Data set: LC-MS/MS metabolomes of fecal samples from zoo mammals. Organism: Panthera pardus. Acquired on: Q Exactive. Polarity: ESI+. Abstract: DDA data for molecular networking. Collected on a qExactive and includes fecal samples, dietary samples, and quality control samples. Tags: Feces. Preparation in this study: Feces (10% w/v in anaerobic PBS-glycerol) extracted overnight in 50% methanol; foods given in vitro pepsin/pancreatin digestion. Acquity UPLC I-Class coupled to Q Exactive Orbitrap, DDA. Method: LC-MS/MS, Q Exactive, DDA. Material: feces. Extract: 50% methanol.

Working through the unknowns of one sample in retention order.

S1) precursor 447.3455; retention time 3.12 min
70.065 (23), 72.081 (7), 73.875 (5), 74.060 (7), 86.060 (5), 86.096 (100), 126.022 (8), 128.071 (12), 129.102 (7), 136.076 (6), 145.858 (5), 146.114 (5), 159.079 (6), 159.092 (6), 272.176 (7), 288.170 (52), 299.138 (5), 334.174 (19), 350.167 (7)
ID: Low-mass fragments fit 136.076 C8H10NO+, 129.102 C6H13N2O+, 128.071 C6H10NO2+, 86.096 C5H12N+, 86.060 C4H8NO+, 74.060 C3H8NO+, 72.081 C4H10N+, 70.065 C4H8N+. Possible markers: 86.096 (leucine or isoleucine immonium), 70.065 (proline immonium).

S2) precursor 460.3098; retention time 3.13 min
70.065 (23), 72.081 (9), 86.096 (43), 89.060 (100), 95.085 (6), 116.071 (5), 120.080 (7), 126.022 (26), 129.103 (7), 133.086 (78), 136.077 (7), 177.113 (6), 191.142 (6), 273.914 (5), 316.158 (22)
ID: Tentative composition C20H46NO10+. Likely class: Organooxygen compounds.
Peak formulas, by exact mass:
  m/z 191.142 C13H19O+
  m/z 177.113 C8H17O4+
  m/z 133.086 C6H13O3+
  m/z 95.085 C7H11+
  m/z 89.060 C4H9O2+

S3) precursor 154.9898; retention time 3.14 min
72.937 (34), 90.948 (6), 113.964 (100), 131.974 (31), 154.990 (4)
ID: Reads as inorganic or metal-containing ion.

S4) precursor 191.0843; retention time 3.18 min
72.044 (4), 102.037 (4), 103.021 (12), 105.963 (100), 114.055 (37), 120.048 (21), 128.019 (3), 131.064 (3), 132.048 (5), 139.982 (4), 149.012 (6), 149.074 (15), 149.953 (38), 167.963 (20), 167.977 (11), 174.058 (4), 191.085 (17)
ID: Tentative composition C7H15N2O2S+. This spectrum alone may not be enough to confirm it. Some main peaks are unassigned, so the spectrum may be mixed.

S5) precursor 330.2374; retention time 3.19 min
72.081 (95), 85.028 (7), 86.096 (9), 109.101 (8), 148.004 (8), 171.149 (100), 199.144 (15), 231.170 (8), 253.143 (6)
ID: Likely formula C16H31N3O4 ([M+H]+, ion C16H32N3O4+).
Peak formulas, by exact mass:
  m/z 231.170 C11H23N2O3+
  m/z 199.144 C10H19N2O2+
  m/z 171.149 C9H19N2O+
  m/z 109.101 C8H13+
  m/z 86.096 C5H12N+
  m/z 85.028 C4H5O2+
  m/z 72.081 C4H10N+
Possible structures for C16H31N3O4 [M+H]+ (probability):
  Val-Val-Leu, CC(C)CC(NC(=O)C(NC(=O)C(N)C(C)C)C(C)C)C(=O)O (29%)
  Val-Val-Ile, CCC(C)C(NC(=O)C(NC(=O)C(N)C(C)C)C(C)C)C(=O)O (18%)
  not listed (53%)

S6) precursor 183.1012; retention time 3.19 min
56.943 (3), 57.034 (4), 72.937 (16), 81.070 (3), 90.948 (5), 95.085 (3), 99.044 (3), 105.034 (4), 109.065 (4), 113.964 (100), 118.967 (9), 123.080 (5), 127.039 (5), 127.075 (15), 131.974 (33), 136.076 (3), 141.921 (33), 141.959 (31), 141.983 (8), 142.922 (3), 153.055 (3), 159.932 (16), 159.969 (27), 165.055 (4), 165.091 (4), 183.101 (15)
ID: Reads as inorganic or metal-containing ion.

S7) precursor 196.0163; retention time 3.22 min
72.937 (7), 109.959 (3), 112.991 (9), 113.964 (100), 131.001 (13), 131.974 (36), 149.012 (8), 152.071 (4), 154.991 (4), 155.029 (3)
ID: Probably not a sample metabolite as such: iron adduct ion, FeC6H10N3O+.

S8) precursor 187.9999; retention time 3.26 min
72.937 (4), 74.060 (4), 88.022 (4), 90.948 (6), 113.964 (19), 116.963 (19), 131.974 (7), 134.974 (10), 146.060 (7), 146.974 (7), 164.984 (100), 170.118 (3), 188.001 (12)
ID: Reads as inorganic or metal-containing ion.

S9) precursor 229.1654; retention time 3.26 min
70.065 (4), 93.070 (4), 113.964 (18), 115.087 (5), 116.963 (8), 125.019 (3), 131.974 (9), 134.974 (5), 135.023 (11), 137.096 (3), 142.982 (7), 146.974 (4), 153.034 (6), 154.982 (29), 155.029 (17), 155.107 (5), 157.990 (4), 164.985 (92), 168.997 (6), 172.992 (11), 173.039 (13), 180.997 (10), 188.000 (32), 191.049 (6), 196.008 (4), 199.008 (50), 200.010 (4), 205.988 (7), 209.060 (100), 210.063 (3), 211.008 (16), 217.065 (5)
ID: Tentative composition C10H21N4O2+. This spectrum alone may not be enough to confirm it. Some main peaks are unassigned, so the spectrum may be mixed.

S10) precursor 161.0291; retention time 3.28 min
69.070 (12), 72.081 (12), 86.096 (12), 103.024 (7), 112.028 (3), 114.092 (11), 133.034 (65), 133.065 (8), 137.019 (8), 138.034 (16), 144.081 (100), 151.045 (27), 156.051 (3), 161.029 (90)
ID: Precursor loses CO to 133.034.

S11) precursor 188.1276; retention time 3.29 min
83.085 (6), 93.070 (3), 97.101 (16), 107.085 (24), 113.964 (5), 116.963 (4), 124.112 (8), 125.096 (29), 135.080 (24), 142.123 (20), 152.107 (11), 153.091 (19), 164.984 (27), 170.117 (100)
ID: [M+H]+ of C9H17NO3; best candidate, uncertain: 9-amino-9-oxononanoic acid, NC(=O)CCCCCCCC(=O)O. Likely class: Fatty Acyls.
Peak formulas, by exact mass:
  m/z 170.117 C9H16NO2+
  m/z 153.091 C9H13O2+
  m/z 152.107 C9H14NO+
  m/z 142.123 C8H16NO+
  m/z 135.080 C9H11O+
  m/z 125.096 C8H13O+
  m/z 124.112 C8H14N+
  m/z 107.085 C8H11+
  m/z 97.101 C7H13+
  m/z 83.085 C6H11+
Possible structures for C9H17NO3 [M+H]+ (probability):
  9-amino-9-oxononanoic acid, NC(=O)CCCCCCCC(=O)O (52%)
  8-amino-7-oxononanoic acid, CC(N)C(=O)CCCCCC(=O)O (7%)
  8-amino-2-methyl-8-oxooctanoic acid, CC(CCCCCC(N)=O)C(=O)O (5%)
  not listed (36%)

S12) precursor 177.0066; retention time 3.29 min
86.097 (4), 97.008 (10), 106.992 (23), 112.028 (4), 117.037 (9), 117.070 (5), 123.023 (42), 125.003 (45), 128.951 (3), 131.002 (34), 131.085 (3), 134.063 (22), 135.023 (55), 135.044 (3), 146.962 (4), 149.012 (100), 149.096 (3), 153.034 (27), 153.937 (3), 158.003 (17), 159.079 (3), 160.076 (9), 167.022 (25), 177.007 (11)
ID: Probably not a sample metabolite as such: calcium adduct ion, CaC5H8NO2Na+.

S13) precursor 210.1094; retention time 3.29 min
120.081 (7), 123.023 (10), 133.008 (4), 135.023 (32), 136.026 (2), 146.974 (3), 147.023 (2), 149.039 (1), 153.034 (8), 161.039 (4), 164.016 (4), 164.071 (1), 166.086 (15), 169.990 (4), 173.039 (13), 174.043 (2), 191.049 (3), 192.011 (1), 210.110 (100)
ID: Tentative composition C9H17NNaO3+. This ion alone may not settle the call.

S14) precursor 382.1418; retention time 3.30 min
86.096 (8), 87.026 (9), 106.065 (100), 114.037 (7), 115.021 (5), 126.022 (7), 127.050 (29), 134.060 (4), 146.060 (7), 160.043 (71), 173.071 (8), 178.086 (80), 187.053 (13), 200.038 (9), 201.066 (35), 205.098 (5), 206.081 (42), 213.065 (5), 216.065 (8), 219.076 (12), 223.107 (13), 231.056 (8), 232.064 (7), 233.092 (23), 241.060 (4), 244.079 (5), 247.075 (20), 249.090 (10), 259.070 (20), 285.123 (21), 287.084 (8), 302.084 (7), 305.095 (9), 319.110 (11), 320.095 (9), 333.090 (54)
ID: Likely formula C17H23N3O5S ([M+H]+, ion C17H24N3O5S+). Likely class: Carboxylic acids and derivatives.
Peak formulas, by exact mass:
  m/z 333.090 C16H17N2O4S+
  m/z 320.095 C16H18NO4S+
  m/z 319.110 C16H19N2O3S+
  m/z 305.095 C15H17N2O3S+
  m/z 302.084 C16H16NO3S+
  m/z 287.084 C15H15N2O2S+
  m/z 285.123 C16H17N2O3+
  m/z 249.090 C9H17N2O4S+
  m/z 247.075 C9H15N2O4S+
  m/z 244.079 C14H14NOS+
  m/z 233.092 C12H13N2O3+
  m/z 232.064 C9H14NO4S+
  m/z 223.107 C11H15N2O3+
  m/z 219.076 C11H11N2O3+
  m/z 213.065 C12H9N2O2+
  m/z 206.081 C11H12NO3+
  m/z 205.098 C11H13N2O2+
  m/z 201.066 C11H9N2O2+
  m/z 200.038 C8H10NO3S+
  m/z 178.086 C10H12NO2+
  m/z 173.071 C10H9N2O+
  m/z 160.043 C6H10NO2S+
  m/z 146.060 C9H8NO+
  m/z 134.060 C8H8NO+
  m/z 127.050 C5H7N2O2+
  m/z 126.022 C2H8NO3S+
  m/z 115.021 C5H7OS+
  m/z 114.037 C5H8NS+
  m/z 106.065 C7H8N+
  m/z 87.026 C4H7S+
  m/z 86.096 C5H12N+
Possible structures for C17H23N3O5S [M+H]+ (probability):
  COC(=O)C(NC(=O)C(N)c1ccccc1)C1NC(C(=O)O)C(C)(C)S1 (in silico) (14%)
  not listed (86%)

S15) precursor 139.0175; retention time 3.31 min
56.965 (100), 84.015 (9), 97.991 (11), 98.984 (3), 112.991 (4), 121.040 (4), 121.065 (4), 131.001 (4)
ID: Probably not a sample metabolite as such: calcium adduct ion, CaC4H7N2O+.

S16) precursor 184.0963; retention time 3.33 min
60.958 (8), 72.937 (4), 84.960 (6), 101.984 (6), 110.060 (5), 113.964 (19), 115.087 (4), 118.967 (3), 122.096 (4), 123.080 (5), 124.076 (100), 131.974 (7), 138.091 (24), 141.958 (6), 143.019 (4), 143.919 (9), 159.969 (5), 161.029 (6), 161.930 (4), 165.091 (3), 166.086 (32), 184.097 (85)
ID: Likely formula C9H13NO3 ([M+H]+, ion C9H14NO3+).
Peak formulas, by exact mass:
  m/z 184.097 C9H14NO3+ (precursor)
  m/z 166.086 C9H12NO2+
  m/z 138.091 C8H12NO+
  m/z 124.076 C7H10NO+
  m/z 123.080 C8H11O+
  m/z 110.060 C6H8NO+
